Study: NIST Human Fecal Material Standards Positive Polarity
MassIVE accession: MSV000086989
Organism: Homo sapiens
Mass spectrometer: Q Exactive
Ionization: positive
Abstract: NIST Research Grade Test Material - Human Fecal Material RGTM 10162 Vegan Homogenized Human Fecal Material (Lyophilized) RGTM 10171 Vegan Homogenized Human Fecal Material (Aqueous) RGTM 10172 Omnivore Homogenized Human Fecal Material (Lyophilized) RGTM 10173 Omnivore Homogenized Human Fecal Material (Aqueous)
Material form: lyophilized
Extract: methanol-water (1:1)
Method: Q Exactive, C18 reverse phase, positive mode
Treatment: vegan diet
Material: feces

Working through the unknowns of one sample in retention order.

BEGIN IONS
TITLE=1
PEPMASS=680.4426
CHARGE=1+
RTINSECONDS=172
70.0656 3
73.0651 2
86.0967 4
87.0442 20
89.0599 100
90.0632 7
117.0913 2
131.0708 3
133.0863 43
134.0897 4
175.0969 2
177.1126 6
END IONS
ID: C30H66NO15+; most likely C30H62O15 as [M+NH4]+. No structure assigned. Class: Organooxygen compounds. (p = 0.86).
Structure candidates for C30H62O15 [M+NH4]+, most likely first: 0.43 CCOCCOCCOCCOCCOCCOCCOCCOCCOCCOCCOCCOCCOCCOCCO; 0.17 OCCOCCOCCOCCOCCOCCOCCCCOCCOCCOCCOCCOCCOCCOCCO; 0.40 other
Assigned peaks: 87.0442: C4H7O2+; 89.0599: C4H9O2+; 133.0863: C6H13O3+; 177.1126: C8H17O4+

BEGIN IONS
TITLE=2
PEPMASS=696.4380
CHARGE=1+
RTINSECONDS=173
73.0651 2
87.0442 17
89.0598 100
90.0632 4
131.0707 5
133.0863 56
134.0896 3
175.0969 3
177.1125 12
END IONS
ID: [M+NH4]+ of C30H62O16, probably HO-PEG15-OH, OCCOCCOCCOCCOCCOCCOCCOCCOCCOCCOCCOCCOCCOCCOCCO. Class: Organooxygen compounds. (p = 0.89).
Structure candidates for C30H62O16 [M+NH4]+, most likely first: 0.89 HO-PEG15-OH, OCCOCCOCCOCCOCCOCCOCCOCCOCCOCCOCCOCCOCCOCCOCCO; 0.11 other
Assigned peaks: 87.0442: C4H7O2+; 89.0598: C4H9O2+ from *CCOCCO; 131.0707: C6H11O3+; 133.0863: C6H13O3+ from *CCOCCOCCO; 177.1125: C8H17O4+ from *CCOCCOCCOCCO

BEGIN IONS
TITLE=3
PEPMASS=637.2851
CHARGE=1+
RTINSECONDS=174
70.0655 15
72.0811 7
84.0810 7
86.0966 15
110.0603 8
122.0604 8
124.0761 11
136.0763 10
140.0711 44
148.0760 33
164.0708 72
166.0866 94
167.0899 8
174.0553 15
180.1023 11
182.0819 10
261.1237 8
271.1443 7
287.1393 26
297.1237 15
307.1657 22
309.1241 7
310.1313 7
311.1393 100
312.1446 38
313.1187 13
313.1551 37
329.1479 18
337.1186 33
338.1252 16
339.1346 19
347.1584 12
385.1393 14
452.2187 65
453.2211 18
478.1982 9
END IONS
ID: Best ion formula, uncertain: C33H41N4O9+. (p = 0.74).
Assigned peaks: 70.0655: C4H8N+; 72.0811: C4H10N+; 84.0810: C5H10N+; 86.0966: C5H12N+; 110.0603: C6H8NO+; 122.0604: C7H8NO+; 124.0761: C7H10NO+; 136.0763: C8H10NO+; 140.0711: C7H10NO2+; 148.0760: C9H10NO+; 164.0708: C9H10NO2+; 166.0866: C9H12NO2+; 174.0553: C10H8NO2+; 180.1023: C10H14NO2+; 182.0819: C9H12NO3+; 261.1237: C14H17N2O3+; 271.1443: C16H19N2O2+; 287.1393: C16H19N2O3+; 297.1237: C17H17N2O3+; 307.1657: C16H23N2O4+; 309.1241: C18H17N2O3+; 311.1393: C18H19N2O3+; 313.1187: C17H17N2O4+; 313.1551: C18H21N2O3+; 329.1479: C15H23NO7+•; 337.1186: C19H17N2O4+; 338.1252: C16H20NO7+; 339.1346: C19H19N2O4+; 347.1584: C15H25NO8+•; 385.1393: C20H21N2O6+; 452.2187: C25H30N3O5+; 478.1982: C26H28N3O6+

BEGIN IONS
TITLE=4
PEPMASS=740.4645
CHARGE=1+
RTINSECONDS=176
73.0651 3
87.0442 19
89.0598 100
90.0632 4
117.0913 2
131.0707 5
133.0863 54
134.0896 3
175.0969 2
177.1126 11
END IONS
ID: [M+NH4]+ of C32H66O17, probably HO-PEG16-OH, OCCOCCOCCOCCOCCOCCOCCOCCOCCOCCOCCOCCOCCOCCOCCOCCO. Class: Organooxygen compounds. (p = 0.84).
Structure candidates for C32H66O17 [M+NH4]+, most likely first: 0.84 HO-PEG16-OH, OCCOCCOCCOCCOCCOCCOCCOCCOCCOCCOCCOCCOCCOCCOCCOCCO; 0.16 other
Assigned peaks: 87.0442: C4H7O2+; 89.0598: C4H9O2+ from *CCOCCO; 131.0707: C6H11O3+; 133.0863: C6H13O3+ from *CCOCCOCCO; 177.1126: C8H17O4+ from *CCOCCOCCOCCO

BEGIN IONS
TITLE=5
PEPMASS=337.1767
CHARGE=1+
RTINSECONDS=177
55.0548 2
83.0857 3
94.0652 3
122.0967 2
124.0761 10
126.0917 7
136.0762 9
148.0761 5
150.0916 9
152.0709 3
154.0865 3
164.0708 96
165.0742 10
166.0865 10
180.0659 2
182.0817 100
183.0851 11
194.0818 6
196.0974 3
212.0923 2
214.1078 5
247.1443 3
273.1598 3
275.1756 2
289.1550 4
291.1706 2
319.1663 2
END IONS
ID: C17H25N2O5+; most likely C17H24N2O5 as [M+H]+. No structure assigned. A better scan would help confirm this. (p = 0.74).
Assigned peaks: 124.0761: C7H10NO+; 126.0917: C7H12NO+; 136.0762: C8H10NO+; 148.0761: C9H10NO+; 150.0916: C9H12NO+; 164.0708: C9H10NO2+; 166.0865: C9H12NO2+; 182.0817: C9H12NO3+; 194.0818: C10H12NO3+; 214.1078: C10H16NO4+

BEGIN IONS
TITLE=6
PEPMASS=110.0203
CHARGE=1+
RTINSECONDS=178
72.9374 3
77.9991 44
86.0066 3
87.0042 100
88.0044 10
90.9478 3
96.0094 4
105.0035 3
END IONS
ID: Likely magnesium adduct ion: MgC2H4N3O+. A better scan would help confirm this. (p = 0.89)

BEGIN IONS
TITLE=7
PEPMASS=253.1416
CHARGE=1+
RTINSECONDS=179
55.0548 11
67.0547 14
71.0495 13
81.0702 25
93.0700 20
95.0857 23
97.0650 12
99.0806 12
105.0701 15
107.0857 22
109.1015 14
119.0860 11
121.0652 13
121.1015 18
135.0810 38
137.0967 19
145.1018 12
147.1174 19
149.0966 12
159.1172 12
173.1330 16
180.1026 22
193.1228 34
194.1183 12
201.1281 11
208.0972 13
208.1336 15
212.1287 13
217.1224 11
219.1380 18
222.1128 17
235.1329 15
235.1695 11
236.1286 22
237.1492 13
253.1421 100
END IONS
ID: Best ion formula, uncertain: C12H22NaO4+. The call may need more than this one scan. (p = 0.62).
Assigned peaks: 55.0548: C4H7+; 67.0547: C5H7+; 71.0495: C4H7O+; 81.0702: C6H9+; 93.0700: C7H9+; 95.0857: C7H11+; 97.0650: C6H9O+; 99.0806: C6H11O+; 105.0701: C8H9+; 107.0857: C8H11+; 109.1015: C8H13+; 119.0860: C9H11+; 121.0652: C8H9O+; 121.1015: C9H13+; 135.0810: C9H11O+; 137.0967: C9H13O+; 145.1018: C11H13+; 147.1174: C11H15+; 149.0966: C10H13O+; 159.1172: C12H15+ (loss of H7NaO4); 193.1228: C12H17O2+ (loss of H5NaO2); 253.1421: C12H22NaO4+ (precursor)

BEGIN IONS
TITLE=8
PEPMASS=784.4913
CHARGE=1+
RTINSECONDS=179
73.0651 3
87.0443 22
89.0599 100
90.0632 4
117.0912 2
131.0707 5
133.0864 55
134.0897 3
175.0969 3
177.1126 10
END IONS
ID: [M+NH4]+ of C34H70O18, probably HO-PEG17-OH, OCCOCCOCCOCCOCCOCCOCCOCCOCCOCCOCCOCCOCCOCCOCCOCCOCCO. Class: Organooxygen compounds. (p = 0.87).
Structure candidates for C34H70O18 [M+NH4]+, most likely first: 0.87 HO-PEG17-OH, OCCOCCOCCOCCOCCOCCOCCOCCOCCOCCOCCOCCOCCOCCOCCOCCOCCO; 0.13 other
Assigned peaks: 87.0443: C4H7O2+; 89.0599: C4H9O2+ from *CCOCCO; 131.0707: C6H11O3+; 133.0864: C6H13O3+ from *CCOCCOCCO; 177.1126: C8H17O4+ from *CCOCCOCCOCCO
